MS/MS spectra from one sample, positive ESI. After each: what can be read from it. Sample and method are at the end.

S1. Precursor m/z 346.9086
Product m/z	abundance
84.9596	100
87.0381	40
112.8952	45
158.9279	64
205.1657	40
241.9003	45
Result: Reads as inorganic or metal-containing ion.

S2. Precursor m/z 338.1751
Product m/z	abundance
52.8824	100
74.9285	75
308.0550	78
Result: Composition C12H25N4O7+; not identified further. What was isolated is the M+1 isotope of that ion.

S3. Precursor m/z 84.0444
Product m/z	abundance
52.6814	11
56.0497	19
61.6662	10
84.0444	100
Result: Best ion formula, uncertain: C4H6NO+. May be an in-source fragment.

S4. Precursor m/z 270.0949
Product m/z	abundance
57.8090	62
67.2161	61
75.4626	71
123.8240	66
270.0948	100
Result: Composition C10H17NNaO6+; not identified further. This scan alone may not settle the call. Some main peaks are unassigned, so the spectrum may be mixed.

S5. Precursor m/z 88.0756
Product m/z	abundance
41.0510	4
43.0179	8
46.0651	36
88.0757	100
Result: Likely formula C4H9NO ([M+H]+, ion C4H10NO+).
Peak assignments: 43.0179: C2H3O+; 46.0651: C2H8N+; 88.0757: C4H10NO+ precursor
Possible structures for C4H9NO [M+H]+ (probability): Dimethylacetamide, CC(=O)N(C)C (0.11); Butyramide, CCCC(N)=O (0.04); 2-(1-Aziridinyl)ethanol, OCCN1CC1 (0.03); something else (0.82)

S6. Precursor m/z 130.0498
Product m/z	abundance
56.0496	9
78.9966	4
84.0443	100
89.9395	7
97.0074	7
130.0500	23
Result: Likely formula C5H7NO3 ([M+H]+, ion C5H8NO3+).
Peak assignments: 56.0496: C3H6N+; 84.0443: C4H6NO+; 130.0500: C5H8NO3+ precursor
Possible structures for C5H7NO3 [M+H]+ (probability): 3-methyl-4-oxoazetidine-2-carboxylic acid, CC1C(=O)NC1C(=O)O (0.12); 4-Oxoproline, O=C1CNC(C(=O)O)C1 (0.06); Pyroglutamic acid, O=C1CCC(C(=O)O)N1 (0.04); something else (0.78)

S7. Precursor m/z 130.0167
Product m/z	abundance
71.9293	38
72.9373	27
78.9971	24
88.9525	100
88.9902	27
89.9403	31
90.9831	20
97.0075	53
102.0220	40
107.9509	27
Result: Reads as inorganic or metal-containing ion.

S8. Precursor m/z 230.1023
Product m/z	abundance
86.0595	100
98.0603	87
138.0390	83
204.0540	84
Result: Likely formula C10H15NO5 ([M+H]+, ion C10H16NO5+).
Peak assignments: 86.0595: C4H8NO+; 98.0603: C5H8NO+; 138.0390: C3H8NO5+

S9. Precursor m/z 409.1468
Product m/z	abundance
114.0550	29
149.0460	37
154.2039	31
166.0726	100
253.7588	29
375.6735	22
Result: Small ions: 166.0726 C6H8N5O+, 149.0460 C6H5N4O+, 114.0550 C5H8NO2+. No confident formula. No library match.

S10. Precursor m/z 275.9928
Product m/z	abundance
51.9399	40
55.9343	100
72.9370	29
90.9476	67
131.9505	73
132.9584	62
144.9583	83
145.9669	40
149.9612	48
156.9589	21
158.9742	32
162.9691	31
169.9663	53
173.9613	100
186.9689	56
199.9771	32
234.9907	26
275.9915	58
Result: Reads as inorganic or metal-containing ion.

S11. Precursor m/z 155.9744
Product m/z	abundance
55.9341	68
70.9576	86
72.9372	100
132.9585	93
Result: Reads as inorganic or metal-containing ion.

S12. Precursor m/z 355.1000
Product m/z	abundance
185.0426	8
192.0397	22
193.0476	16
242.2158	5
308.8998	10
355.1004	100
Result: Likely formula C14H20O9 ([M+Na]+, ion C14H20NaO9+). Class: Organooxygen compounds.
Peak assignments: 185.0426: C6H10NaO5+; 192.0397: C8H9NaO4+•; 193.0476: C8H10NaO4+; 355.1004: C14H20NaO9+ precursor
Possible structures for C14H20O9 [M+Na]+ (probability): Koaburaside, COc1cc(OC2OC(CO)C(O)C(O)C2O)cc(OC)c1O (0.24); COc1ccc(O)c(OC2OC(CO)C(O)C(O)C2O)c1OC (0.09); COc1cc(OC2OC(CO)C(O)C(O)C2O)cc(O)c1OC (0.07); something else (0.60)

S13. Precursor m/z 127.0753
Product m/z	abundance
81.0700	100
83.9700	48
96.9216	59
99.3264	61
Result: Likely formula C7H10O2 ([M+H]+, ion C7H11O2+). Some main peaks are unassigned, so the spectrum may be mixed.

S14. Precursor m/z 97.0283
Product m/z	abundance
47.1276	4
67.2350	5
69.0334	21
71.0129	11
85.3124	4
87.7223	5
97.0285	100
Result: Best ion formula, uncertain: C5H5O2+.
Peak assignments: 69.0334: C4H5O+; 71.0129: C3H3O2+; 97.0285: C5H5O2+ precursor
Possible structures for C5H4O2 [M+H]+ (probability): Furfural, O=Cc1ccco1 (0.14); something else (0.86)

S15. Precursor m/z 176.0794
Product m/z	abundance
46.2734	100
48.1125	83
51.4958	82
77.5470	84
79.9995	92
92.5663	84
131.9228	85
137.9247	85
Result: Composition C7H11N3NaO+; not identified further. Another ion of the same compound would help confirm this. Some main peaks are unassigned, so the spectrum may be mixed.

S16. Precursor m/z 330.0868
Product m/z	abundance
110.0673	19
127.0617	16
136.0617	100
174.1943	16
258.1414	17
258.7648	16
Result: Small ions: 136.0617 C5H6N5+. Formula candidates: C11H16N5O5S+, score 0.24. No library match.

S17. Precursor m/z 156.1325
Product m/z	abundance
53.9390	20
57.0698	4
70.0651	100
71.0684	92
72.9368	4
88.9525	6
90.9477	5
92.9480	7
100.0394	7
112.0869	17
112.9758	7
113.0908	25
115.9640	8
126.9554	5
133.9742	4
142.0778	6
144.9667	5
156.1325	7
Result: Composition C7H15N4+; not identified further. What was isolated is the M+1 isotope of that ion.

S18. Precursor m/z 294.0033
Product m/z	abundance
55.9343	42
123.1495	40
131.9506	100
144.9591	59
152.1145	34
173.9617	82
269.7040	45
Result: Reads as inorganic or metal-containing ion.

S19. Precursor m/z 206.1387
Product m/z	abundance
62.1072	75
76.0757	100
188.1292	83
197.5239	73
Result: [M+H]+ of C9H19NO4; probably Dexpanthenol, CC(C)(CO)C(O)C(=O)NCCCO or a near isomer.

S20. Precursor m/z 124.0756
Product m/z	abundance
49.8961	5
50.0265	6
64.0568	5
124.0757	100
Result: Best ion formula, uncertain: C7H10NO+.

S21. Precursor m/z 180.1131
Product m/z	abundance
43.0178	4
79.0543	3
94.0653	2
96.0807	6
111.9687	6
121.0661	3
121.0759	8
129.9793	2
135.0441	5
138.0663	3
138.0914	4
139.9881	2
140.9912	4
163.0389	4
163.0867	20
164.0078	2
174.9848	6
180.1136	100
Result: Likely formula C9H13N3O ([M+H]+, ion C9H14N3O+).
Peak assignments: 43.0178: C2H3O+; 79.0543: C6H7+; 94.0653: C6H8N+; 96.0807: C6H10N+; 121.0759: C7H9N2+; 138.0663: C6H8N3O+; 138.0914: C8H12NO+; 163.0867: C9H11N2O+; 180.1136: C9H14N3O+ precursor
Possible structures for C9H13N3O [M+H]+ (probability): 4-(dimethylamino)benzohydrazide, CN(C)c1ccc(C(=O)NN)cc1 (0.19); CC1=NCCC2NC(=O)NC(C)=C12 (0.10); something else (0.71)

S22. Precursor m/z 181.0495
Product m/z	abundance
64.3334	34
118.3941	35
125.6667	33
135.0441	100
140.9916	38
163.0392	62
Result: Likely formula C9H8O4 ([M+H]+, ion C9H9O4+).
Peak assignments: 135.0441: C8H7O2+; 163.0392: C9H7O3+
Possible structures for C9H8O4 [M+H]+ (probability): Homophthalic acid, O=C(O)Cc1ccccc1C(=O)O (0.26); something else (0.74)

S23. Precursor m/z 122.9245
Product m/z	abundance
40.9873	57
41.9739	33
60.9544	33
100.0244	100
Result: Reads as inorganic or metal-containing ion.

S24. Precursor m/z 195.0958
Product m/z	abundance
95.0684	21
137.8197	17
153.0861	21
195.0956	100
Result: Composition C9H12N3O2+; not identified further. What was isolated is the M+1 isotope of that ion.

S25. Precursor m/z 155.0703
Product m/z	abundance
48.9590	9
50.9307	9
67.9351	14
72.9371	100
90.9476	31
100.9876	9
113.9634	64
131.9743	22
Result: Composition C8H11O3+; not identified further. Some main peaks are unassigned, so the spectrum may be mixed.
